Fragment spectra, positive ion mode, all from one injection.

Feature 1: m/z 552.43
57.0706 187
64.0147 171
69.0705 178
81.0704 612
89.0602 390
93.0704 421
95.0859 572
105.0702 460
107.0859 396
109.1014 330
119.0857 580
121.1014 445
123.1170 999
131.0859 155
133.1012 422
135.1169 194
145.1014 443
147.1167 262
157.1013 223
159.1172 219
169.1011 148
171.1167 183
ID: By mass alone: 171.1167 C13H15+, 169.1011 C13H13+, 159.1172 C12H15+, 157.1013 C12H13+, 147.1167 C11H15+, 145.1014 C11H13+, 133.1012 C10H13+, 131.0859 C10H11+, 123.1170 C9H15+, 119.0857 C9H11+, 109.1014 C8H13+, 107.0859 C8H11+, 105.0702 C8H9+, 95.0859 C7H11+, 93.0704 C7H9+, 89.0602 C4H9O2+, 81.0704 C6H9+, 69.0705 C5H9+. Possible markers: 89.0602 (polyethylene glycol unit). No formula scored well. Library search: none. RT 9.4 min.

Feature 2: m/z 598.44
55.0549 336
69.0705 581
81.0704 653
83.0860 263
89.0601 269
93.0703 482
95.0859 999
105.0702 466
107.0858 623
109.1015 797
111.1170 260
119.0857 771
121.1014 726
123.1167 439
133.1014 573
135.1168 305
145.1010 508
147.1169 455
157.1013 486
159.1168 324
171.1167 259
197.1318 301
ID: By mass alone: 171.1167 C13H15+, 159.1168 C12H15+, 157.1013 C12H13+, 147.1169 C11H15+, 145.1010 C11H13+, 133.1014 C10H13+, 123.1167 C9H15+, 119.0857 C9H11+, 111.1170 C8H15+, 109.1015 C8H13+, 107.0858 C8H11+, 105.0702 C8H9+, 95.0859 C7H11+, 93.0703 C7H9+, 89.0601 C4H9O2+, 83.0860 C6H11+, 81.0704 C6H9+, 69.0705 C5H9+. Possible markers: 89.0601 (polyethylene glycol unit). No formula scored well. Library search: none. RT 9.7 min.

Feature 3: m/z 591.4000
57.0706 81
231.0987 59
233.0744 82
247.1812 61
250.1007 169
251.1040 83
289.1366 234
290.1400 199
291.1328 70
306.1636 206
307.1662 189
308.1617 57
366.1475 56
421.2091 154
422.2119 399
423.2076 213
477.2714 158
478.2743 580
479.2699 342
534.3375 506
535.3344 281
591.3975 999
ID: By mass alone: 57.0706 C4H9+. No formula scored well. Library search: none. RT 10.0 min.

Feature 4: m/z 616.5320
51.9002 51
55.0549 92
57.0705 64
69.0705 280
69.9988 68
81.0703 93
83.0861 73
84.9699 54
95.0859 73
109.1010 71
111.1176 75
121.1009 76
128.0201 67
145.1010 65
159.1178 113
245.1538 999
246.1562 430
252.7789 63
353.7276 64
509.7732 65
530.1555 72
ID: By mass alone: 145.1010 C11H13+, 111.1176 C8H15+, 109.1010 C8H13+, 95.0859 C7H11+, 83.0861 C6H11+, 81.0703 C6H9+, 69.0705 C5H9+, 57.0705 C4H9+. No formula scored well. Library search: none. RT 10.0 min.

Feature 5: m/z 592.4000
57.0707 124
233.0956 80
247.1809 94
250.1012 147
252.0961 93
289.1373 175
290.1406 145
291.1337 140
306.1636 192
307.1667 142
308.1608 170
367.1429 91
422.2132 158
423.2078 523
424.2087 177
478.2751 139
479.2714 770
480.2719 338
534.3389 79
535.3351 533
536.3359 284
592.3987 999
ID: No formula scored well. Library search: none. RT 10.0 min.

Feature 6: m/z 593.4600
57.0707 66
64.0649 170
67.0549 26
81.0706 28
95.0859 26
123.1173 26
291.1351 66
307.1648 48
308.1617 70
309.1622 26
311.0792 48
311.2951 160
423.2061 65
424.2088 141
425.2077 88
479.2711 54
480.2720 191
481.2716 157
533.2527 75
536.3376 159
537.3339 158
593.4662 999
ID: By mass alone: 123.1173 C9H15+, 95.0859 C7H11+, 81.0706 C6H9+, 67.0549 C5H7+. No formula scored well. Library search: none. RT 10.0 min.

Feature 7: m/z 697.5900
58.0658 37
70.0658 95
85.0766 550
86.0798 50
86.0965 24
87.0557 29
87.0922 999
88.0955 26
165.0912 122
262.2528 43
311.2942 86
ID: By mass alone: 87.0922 C4H11N2+, 85.0766 C4H9N2+, 70.0658 C4H8N+. No formula scored well. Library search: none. RT 10.1 min.

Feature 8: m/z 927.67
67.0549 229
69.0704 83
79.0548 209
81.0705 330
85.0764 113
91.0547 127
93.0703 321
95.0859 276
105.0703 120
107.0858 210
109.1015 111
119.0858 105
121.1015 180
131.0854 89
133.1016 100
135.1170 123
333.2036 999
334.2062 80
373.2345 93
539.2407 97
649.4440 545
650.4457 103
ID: By mass alone: 133.1016 C10H13+, 131.0854 C10H11+, 119.0858 C9H11+, 109.1015 C8H13+, 107.0858 C8H11+, 105.0703 C8H9+, 95.0859 C7H11+, 93.0703 C7H9+, 91.0547 C7H7+, 85.0764 C4H9N2+, 81.0705 C6H9+, 79.0548 C6H7+, 69.0704 C5H9+, 67.0549 C5H7+. No formula scored well. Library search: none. RT 10.2 min.

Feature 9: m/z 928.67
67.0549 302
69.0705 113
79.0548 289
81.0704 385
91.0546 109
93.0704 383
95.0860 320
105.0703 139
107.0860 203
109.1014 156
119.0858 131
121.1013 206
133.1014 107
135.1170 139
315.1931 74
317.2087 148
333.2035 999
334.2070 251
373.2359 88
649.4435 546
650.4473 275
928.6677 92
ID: Tentative composition C57H92NaO8+. RT 10.2 min.

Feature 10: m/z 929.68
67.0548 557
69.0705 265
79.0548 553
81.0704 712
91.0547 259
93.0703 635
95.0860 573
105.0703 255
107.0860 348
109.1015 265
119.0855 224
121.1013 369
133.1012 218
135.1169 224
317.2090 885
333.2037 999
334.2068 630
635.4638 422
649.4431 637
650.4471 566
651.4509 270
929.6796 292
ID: By mass alone: 133.1012 C10H13+, 119.0855 C9H11+, 109.1015 C8H13+, 107.0860 C8H11+, 105.0703 C8H9+, 95.0860 C7H11+, 93.0703 C7H9+, 91.0547 C7H7+, 81.0704 C6H9+, 79.0548 C6H7+, 69.0705 C5H9+, 67.0548 C5H7+. Possible markers: 91.0547 (benzyl or tropylium). No formula scored well. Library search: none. RT 10.2 min.

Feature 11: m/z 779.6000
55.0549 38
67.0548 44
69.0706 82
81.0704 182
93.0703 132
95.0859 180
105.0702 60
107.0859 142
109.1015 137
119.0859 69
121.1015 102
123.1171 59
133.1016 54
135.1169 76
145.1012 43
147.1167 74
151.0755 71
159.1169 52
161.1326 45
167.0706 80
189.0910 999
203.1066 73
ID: By mass alone: 159.1169 C12H15+, 147.1167 C11H15+, 133.1016 C10H13+, 123.1171 C9H15+, 119.0859 C9H11+, 109.1015 C8H13+, 107.0859 C8H11+, 105.0702 C8H9+, 95.0859 C7H11+, 93.0703 C7H9+, 81.0704 C6H9+, 69.0706 C5H9+. No formula scored well. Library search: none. RT 10.9 min.

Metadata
Source: Euphorbiaceae
Acquired on: Q-Exactive Plus
Study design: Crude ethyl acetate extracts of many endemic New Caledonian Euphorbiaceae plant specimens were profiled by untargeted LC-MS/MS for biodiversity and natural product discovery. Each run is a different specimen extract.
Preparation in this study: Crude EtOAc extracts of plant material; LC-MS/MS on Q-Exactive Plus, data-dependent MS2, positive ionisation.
Method: Q-Exactive Plus, ddMS2, positive mode
Setting: New Caledonia
Extract: ethyl acetate
Material: plant crude extract
Title: New Caledonian Euphorbiaceae part2
Accession: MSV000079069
